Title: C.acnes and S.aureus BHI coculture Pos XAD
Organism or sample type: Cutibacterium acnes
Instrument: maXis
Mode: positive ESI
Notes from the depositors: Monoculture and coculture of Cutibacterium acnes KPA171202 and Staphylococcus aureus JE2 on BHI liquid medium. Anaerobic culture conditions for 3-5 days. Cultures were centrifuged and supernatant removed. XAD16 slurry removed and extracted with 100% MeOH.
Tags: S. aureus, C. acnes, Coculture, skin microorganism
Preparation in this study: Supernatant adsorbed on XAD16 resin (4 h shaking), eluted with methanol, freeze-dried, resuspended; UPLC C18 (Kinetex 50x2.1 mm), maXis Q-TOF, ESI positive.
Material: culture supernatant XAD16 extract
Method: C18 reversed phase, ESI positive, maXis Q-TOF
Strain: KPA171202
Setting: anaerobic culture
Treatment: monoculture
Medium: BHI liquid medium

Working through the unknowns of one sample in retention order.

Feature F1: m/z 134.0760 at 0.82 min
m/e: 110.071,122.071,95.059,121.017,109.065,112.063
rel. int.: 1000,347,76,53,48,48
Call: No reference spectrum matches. No formula scored well.

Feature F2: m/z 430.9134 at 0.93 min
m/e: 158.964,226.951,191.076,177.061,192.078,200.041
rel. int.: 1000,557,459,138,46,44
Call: Reads as salt cluster ion (C6O6F9Na4+).

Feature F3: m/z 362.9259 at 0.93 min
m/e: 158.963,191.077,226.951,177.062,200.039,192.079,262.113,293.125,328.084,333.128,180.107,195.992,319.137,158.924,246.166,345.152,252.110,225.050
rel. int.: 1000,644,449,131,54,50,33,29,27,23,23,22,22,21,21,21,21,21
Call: Reads as salt cluster ion (C5HO6F6Na4+).

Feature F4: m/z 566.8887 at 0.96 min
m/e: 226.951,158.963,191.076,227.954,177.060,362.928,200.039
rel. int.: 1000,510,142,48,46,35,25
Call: Reads as inorganic or metal-containing ion.

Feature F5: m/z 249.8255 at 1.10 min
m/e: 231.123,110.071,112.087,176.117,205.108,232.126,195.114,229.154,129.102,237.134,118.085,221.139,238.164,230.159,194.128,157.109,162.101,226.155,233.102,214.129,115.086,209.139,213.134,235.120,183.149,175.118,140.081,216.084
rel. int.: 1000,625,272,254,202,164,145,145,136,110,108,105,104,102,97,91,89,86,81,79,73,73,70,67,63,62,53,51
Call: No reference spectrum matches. No formula scored well.

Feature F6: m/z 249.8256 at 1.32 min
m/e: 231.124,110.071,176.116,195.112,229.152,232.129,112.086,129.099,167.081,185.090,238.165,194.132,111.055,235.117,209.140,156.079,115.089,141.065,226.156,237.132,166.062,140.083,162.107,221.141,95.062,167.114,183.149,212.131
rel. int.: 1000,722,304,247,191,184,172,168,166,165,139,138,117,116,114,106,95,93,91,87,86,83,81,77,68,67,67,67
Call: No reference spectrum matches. No formula scored well.

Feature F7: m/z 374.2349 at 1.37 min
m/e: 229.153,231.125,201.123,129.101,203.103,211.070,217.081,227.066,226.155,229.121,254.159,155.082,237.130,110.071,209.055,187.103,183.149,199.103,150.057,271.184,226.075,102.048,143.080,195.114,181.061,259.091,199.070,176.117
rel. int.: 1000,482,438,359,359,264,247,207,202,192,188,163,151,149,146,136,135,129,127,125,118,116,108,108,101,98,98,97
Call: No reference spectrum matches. No formula scored well. Fragments with one fitting formula: 110.071 C5H8N3+.

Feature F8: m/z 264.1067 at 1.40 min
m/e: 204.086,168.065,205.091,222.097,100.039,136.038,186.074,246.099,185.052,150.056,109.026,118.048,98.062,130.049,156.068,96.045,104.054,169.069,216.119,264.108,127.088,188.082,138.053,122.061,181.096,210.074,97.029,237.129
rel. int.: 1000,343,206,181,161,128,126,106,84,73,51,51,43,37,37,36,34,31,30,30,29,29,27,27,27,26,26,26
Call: C10H18NO7+; most likely C10H17NO7 as [M+H]+. No structure assigned. This scan alone may not settle the call.
Peak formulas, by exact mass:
100.039: C4H6NO2+
168.065: C8H10NO3+ (loss of C2H8O4)
204.086: C8H14NO5+ (loss of C2H4O2)
264.108: C10H18NO7+ precursor

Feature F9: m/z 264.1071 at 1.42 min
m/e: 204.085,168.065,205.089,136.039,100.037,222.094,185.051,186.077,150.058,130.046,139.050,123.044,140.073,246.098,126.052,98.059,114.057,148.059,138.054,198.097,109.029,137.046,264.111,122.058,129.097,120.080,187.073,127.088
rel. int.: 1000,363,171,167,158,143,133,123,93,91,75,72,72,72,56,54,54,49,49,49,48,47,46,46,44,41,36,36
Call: C10H18NO7+; most likely C10H17NO7 as [M+H]+. No structure assigned. This scan alone may not settle the call.
Peak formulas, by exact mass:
98.059: C5H8NO+
120.080: C8H10N+
123.044: C7H7O2+
136.039: C7H6NO2+
138.054: C7H8NO2+
148.059: C5H10NO4+
168.065: C8H10NO3+ (loss of C2H8O4)
198.097: C6H16NO6+ (loss of C4H2O)
204.085: C8H14NO5+ (loss of C2H4O2)

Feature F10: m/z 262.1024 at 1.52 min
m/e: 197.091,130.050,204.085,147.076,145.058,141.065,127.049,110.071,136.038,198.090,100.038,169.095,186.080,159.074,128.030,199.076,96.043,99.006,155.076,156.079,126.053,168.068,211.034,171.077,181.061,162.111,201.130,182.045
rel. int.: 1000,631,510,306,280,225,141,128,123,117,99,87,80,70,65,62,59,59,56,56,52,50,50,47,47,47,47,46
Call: C9H16N3O6+; most likely C9H15N3O6 as [M+H]+. No structure assigned.
Chance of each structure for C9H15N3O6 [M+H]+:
aspartylglutamine, NC(=O)CCC(NC(=O)C(N)CC(=O)O)C(=O)O (0.08)
gamma-Glutamylasparagine, NC(=O)CC(NC(=O)CCC(N)C(=O)O)C(=O)O (0.05)
something else (0.87)
Peak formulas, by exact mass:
100.038: C4H6NO2+
110.071: C5H8N3+
127.049: C5H7N2O2+
130.050: C5H8NO3+
136.038: C7H6NO2+
141.065: C6H9N2O2+
147.076: C5H11N2O3+
171.077: C7H11N2O3+ (loss of C2H5NO3)
182.045: C8H8NO4+ (loss of CH8N2O2)
204.085: C8H14NO5+ (loss of CH2N2O)

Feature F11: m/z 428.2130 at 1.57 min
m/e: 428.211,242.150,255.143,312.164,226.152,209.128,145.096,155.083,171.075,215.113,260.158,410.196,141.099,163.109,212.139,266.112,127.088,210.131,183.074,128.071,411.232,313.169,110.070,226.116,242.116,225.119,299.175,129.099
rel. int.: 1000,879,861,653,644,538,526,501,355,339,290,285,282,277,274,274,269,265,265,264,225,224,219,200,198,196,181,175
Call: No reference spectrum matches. No formula scored well. Fragments with one fitting formula: 145.096 C6H13N2O2+, 110.070 C5H8N3+.

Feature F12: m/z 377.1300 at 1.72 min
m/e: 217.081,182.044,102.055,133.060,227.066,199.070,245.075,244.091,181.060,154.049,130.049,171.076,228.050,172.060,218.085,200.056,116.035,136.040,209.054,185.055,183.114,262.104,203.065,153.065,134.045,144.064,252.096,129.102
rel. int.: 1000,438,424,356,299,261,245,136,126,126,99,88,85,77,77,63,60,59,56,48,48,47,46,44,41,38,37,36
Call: [M+H]+ of C13H20N4O9; a weak lead is Asp-Glu-Asn, NC(=O)CC(NC(=O)C(CCC(=O)O)NC(=O)C(N)CC(=O)O)C(=O)O or something close to it.
Chance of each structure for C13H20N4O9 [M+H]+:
Asp-Glu-Asn, NC(=O)CC(NC(=O)C(CCC(=O)O)NC(=O)C(N)CC(=O)O)C(=O)O (0.65)
something else (0.35)
Peak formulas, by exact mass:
102.055: C4H8NO2+
130.049: C5H8NO3+
133.060: C4H9N2O3+
134.045: C4H8NO4+
153.065: C7H9N2O2+
154.049: C7H8NO3+
171.076: C7H11N2O3+
172.060: C7H10NO4+
181.060: C8H9N2O3+
182.044: C8H8NO4+
185.055: C7H9N2O4+
199.070: C8H11N2O4+
203.065: C7H11N2O5+
209.054: C9H9N2O4+
217.081: C8H13N2O5+
227.066: C9H11N2O5+
228.050: C9H10NO6+
244.091: C9H14N3O5+
245.075: C9H13N2O6+

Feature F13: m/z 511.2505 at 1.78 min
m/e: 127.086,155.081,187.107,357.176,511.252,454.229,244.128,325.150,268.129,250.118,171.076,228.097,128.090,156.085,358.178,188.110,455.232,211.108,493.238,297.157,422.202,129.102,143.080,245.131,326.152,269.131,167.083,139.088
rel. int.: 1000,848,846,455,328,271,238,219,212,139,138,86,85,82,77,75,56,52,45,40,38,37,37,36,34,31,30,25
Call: [M+H]+ of C22H34N6O8; a weak lead is CC(NC(=O)C1CCCN1C(=O)CNC(=O)C1CC(O)CN1C(=O)C1CCCN1C(=O)CN)C(=O)O or something close to it.
Chance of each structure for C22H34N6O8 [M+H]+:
CC(NC(=O)C1CCCN1C(=O)CNC(=O)C1CC(O)CN1C(=O)C1CCCN1C(=O)CN)C(=O)O (0.57)
something else (0.43)
Peak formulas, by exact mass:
127.086: C6H11N2O+
155.081: C7H11N2O2+
171.076: C7H11N2O3+
187.107: C8H15N2O3+
211.108: C10H15N2O3+
228.097: C9H14N3O4+
244.128: C10H18N3O4+
250.118: C12H16N3O3+
268.129: C12H18N3O4+
325.150: C14H21N4O5+
357.176: C15H25N4O6+
493.238: C22H33N6O7+ (loss of H2O)
511.252: C22H35N6O8+ precursor

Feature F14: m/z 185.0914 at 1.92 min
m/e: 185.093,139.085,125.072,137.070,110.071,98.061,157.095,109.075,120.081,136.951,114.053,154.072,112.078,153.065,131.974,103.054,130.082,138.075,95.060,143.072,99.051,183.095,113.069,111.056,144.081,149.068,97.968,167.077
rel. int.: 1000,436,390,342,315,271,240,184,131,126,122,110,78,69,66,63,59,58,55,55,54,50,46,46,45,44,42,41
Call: C8H13N2O3+; most likely C8H12N2O3 as [M+H]+. No structure assigned.

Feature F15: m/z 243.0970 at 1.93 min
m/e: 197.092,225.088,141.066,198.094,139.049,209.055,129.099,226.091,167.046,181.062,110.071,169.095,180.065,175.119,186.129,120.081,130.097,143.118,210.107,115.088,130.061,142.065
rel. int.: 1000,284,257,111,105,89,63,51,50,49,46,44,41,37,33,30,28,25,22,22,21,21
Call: C10H15N2O5+; most likely C10H14N2O5 as [M+H]+. No structure assigned. This scan alone may not settle the call.
Peak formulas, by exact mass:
141.066: C6H9N2O2+
180.065: C9H10NO3+ (loss of CH5NO2)
197.092: C9H13N2O3+ (loss of CH2O2)
209.055: C9H9N2O4+ (loss of CH6O)

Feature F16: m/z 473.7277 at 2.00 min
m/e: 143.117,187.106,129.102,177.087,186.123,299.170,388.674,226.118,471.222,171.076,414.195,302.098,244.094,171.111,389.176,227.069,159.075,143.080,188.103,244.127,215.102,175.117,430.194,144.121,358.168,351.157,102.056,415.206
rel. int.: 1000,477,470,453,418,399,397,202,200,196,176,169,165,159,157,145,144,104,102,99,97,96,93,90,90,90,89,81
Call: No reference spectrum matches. No formula scored well. Fragments with one fitting formula: 171.076 C7H11N2O3+, 143.080 C6H11N2O2+, 129.102 C6H13N2O+.

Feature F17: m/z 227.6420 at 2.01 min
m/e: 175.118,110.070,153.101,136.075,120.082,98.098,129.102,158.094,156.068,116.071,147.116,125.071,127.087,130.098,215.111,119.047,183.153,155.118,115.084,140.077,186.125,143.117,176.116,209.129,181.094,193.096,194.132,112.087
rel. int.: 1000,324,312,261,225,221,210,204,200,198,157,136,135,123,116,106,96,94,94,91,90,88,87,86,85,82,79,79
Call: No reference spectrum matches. No formula scored well.

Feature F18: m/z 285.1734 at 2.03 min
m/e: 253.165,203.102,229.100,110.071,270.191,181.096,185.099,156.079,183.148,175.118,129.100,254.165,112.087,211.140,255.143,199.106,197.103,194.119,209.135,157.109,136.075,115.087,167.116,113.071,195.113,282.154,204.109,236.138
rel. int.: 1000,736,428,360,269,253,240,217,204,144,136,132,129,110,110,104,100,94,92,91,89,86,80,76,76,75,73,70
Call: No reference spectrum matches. No formula scored well. Fragments with one fitting formula: 136.075 C8H10NO+, 113.071 C5H9N2O+.

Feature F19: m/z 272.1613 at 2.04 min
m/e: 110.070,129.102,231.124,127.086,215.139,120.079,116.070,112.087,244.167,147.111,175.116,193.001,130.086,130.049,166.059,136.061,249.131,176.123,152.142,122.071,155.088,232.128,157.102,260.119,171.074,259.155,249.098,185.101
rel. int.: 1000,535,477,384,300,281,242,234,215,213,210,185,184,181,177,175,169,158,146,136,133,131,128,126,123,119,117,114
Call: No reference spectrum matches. No formula scored well. Neutral losses: CO to 244.167. Fragments with one fitting formula: 136.061 C5H6N5+, 130.086 C6H12NO2+, 130.049 C5H8NO3+, 129.102 C6H13N2O+, 127.086 C6H11N2O+, 122.071 C6H8N3+, 116.070 C5H10NO2+.
